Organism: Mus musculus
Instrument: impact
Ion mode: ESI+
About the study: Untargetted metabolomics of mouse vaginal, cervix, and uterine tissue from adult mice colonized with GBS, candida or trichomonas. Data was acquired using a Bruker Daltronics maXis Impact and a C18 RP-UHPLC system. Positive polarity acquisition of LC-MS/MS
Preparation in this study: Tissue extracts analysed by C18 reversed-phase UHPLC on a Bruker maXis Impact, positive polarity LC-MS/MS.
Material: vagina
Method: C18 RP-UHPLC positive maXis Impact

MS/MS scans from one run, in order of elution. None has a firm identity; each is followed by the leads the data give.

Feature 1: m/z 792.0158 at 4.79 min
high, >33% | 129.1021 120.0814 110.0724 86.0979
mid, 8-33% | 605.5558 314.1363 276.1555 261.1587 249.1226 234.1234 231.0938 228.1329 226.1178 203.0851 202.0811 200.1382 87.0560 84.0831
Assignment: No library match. Formula: undetermined. By mass alone: 120.0814 C8H10N+, 87.0560 C3H7N2O+.

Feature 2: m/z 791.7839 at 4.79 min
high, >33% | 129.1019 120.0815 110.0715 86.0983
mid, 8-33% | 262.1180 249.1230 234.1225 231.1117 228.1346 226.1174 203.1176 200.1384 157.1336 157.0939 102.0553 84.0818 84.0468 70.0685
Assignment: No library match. Formula: undetermined. By mass alone: 120.0815 C8H10N+, 102.0553 C4H8NO2+, 84.0818 C5H10N+.

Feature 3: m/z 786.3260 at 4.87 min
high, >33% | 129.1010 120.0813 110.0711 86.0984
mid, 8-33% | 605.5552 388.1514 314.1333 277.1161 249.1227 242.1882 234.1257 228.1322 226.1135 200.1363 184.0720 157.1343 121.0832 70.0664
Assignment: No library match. Formula: undetermined. By mass alone: 157.1343 C8H17N2O+, 120.0813 C8H10N+.
